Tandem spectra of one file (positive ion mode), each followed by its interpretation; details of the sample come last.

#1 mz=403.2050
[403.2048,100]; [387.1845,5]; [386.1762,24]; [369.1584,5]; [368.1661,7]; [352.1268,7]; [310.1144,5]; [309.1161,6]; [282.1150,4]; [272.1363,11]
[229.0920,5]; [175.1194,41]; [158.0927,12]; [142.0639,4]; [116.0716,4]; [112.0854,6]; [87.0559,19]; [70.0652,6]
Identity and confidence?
Tentatively Asn-Asn-Arg, NC(=O)CC(N)C(=O)NC(CC(N)=O)C(=O)NC(CCCN=C(N)N)C(=O)O or a related isomer (C14H26N8O6, [M+H]+). Class: Polypeptides. (p = 0.55).
Candidates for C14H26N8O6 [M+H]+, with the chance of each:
55% Asn-Asn-Arg, NC(=O)CC(N)C(=O)NC(CC(N)=O)C(=O)NC(CCCN=C(N)N)C(=O)O
45% none of these
Peaks:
70.0652: C4H8N+
87.0559: C3H7N2O+
158.0927: C6H12N3O2+
175.1194: C6H15N4O2+
229.0920: C8H13N4O4+
309.1161: C11H15N7O4+•
310.1144: C12H16N5O5+ (C2H11N3O lost)
368.1661: C14H22N7O5+ (H2O + NH3 lost)
386.1762: C14H24N7O6+ (NH3 lost)
387.1845: C14H25N7O6+•
403.2048: C14H27N8O6+ (precursor)

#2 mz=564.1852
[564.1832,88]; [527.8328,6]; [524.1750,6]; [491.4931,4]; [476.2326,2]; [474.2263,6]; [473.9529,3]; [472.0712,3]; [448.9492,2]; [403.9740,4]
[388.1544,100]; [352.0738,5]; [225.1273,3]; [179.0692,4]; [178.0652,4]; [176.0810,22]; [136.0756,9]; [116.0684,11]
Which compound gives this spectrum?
Ion C25H31ClN5O8+, likely [M+H]+ of C25H30ClN5O8; structure open. Class: Diazinanes. This scan alone may not settle the call. (p = 0.91).
Candidates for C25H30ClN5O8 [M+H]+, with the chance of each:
19% O=C(O)C1OC(Oc2ccc(N3CCN(CCCn4nc5ccccn5c4=O)CC3)cc2Cl)C(O)C(O)C1O (in silico)
81% none of these
Peaks:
136.0756: C8H10NO+
176.0810: C9H10N3O+
352.0738: C20H15ClNO3+
564.1832: C25H31ClN5O8+ (precursor)

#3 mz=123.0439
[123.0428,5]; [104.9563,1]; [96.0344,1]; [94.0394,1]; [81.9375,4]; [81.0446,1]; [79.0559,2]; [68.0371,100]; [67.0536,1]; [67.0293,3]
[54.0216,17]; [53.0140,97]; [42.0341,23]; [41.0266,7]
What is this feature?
Fragments with one fitting formula: 53.0140 C2HN2+, 42.0341 C2H4N+.

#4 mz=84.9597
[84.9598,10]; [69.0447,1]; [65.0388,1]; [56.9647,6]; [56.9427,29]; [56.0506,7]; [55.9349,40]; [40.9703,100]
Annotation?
Reads as inorganic or metal-containing ion. (p = 0.80).

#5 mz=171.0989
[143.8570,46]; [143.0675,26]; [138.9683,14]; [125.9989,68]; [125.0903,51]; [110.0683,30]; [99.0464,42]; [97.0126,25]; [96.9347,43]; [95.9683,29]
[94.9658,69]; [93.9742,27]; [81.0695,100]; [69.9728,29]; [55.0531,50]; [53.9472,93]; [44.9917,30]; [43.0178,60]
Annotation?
Mass differences fit C2H4 to 143.0675.

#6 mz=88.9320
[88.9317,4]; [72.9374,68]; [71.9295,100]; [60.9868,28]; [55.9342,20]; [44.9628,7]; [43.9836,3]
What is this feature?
Reads as inorganic or metal-containing ion. (p = 0.80).

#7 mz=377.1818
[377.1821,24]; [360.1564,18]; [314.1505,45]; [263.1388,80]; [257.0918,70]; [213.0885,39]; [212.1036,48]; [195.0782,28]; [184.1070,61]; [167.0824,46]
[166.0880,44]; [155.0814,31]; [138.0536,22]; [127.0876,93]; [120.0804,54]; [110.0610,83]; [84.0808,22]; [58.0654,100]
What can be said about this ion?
Ion C18H25N4O5+, likely [M+H]+ of C18H24N4O5; structure open. (p = 0.86).
Peaks:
58.0654: C3H8N+
84.0808: C5H10N+
120.0804: C8H10N+
138.0536: C5H6N4O+•
155.0814: C7H11N2O2+
184.1070: C8H14N3O2+
195.0782: C12H9N3+•
212.1036: C9H14N3O3+
213.0885: C12H11N3O+•
257.0918: C14H13N2O3+
263.1388: C14H19N2O3+
314.1505: C17H20N3O3+ (CH5NO2 lost)
360.1564: C18H22N3O5+ (NH3 lost)
377.1821: C18H25N4O5+ (precursor)

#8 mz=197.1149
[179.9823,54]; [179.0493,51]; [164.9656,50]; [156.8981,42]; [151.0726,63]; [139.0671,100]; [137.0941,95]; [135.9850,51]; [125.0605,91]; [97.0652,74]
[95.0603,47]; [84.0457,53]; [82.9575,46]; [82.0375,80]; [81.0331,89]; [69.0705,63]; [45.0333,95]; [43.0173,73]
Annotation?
Mass differences fit C2H6O to 151.0726, C2H4O2 to 137.0941. Fragments with one fitting formula: 69.0705 C5H9+, 45.0333 C2H5O+, 43.0173 C2H3O+.

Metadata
Organism or sample type: Homo sapiens
Acquired on: 6545 Q-TOF LC/MS
Study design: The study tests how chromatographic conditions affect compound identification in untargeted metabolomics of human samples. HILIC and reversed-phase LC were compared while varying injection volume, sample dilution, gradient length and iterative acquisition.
Sample: dose: 30 uL injection
Title: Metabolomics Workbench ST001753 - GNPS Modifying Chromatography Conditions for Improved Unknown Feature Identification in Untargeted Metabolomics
